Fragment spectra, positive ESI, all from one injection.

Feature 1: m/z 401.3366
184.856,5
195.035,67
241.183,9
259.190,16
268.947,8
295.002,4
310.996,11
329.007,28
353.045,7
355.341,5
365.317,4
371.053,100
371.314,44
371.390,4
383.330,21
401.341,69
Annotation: Ion formula probably C22H45N2O4+. This spectrum alone may not be enough to confirm it. Much of the strong signal is not assigned to this ion. Eluted at 4.2 min.

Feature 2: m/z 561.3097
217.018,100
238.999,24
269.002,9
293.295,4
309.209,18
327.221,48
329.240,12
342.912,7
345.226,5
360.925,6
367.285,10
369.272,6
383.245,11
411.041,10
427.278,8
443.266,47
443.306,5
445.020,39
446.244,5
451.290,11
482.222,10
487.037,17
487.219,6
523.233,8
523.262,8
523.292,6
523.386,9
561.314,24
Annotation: Candidate ion formulas, none certain: C28H51O7P2+, score 0.18. Eluted at 3.2 min.

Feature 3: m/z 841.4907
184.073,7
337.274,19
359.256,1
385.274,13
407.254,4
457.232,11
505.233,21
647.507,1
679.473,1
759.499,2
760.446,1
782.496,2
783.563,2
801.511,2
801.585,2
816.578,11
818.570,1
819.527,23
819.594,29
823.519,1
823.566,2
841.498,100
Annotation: Ion formula probably C46H75NaO10P+. A better scan would help confirm this. Eluted at 4.6 min.
Fragment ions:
- 841.498 = C46H75NaO10P+ (precursor)
- 801.511 = C46H74O9P+
- 337.274 = C21H37O3+
- 184.073 = C9H12O4+•

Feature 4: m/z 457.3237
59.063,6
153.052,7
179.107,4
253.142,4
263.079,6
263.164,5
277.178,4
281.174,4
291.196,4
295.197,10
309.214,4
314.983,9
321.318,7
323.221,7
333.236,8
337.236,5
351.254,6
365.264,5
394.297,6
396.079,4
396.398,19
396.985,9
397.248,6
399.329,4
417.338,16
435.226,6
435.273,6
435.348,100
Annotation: Ion formula probably C27H46NaO4+. This ion alone may not settle the call. Much of the strong signal is not assigned to this ion. Eluted at 4.5 min.

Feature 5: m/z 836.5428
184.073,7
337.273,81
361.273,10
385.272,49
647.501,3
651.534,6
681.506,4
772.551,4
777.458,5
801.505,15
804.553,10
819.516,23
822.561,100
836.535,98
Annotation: Precursor loses NH3 to 819.516, H2O + NH3 to 801.505. Eluted at 4.6 min.

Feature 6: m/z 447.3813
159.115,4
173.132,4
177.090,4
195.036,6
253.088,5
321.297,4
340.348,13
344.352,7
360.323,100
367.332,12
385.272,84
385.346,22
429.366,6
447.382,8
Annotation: Ion formula probably C29H51O3+. A better scan would help confirm this. Much of the strong signal is not assigned to this ion. Eluted at 4.5 min.

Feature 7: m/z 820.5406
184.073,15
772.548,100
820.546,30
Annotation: Ion formula probably C46H79NO9P+. A better scan would help confirm this. Eluted at 4.5 min.

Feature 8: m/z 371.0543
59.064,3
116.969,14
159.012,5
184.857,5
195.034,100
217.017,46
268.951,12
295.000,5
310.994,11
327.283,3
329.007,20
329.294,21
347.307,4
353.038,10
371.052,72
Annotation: Reads as metal adduct ion. A better scan would help confirm this. Eluted at 3.2 min.

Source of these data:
Organism: Rattus norvegicus
Preparation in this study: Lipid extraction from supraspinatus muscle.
This injection: setting: left shoulder; material: supraspinatus muscle; health: rotator cuff tear; time: 60 days after surgery
Data set: Metabolomics Workbench ST000666 - GNPS - Rat Rotator Cuff Lipidomics
Repository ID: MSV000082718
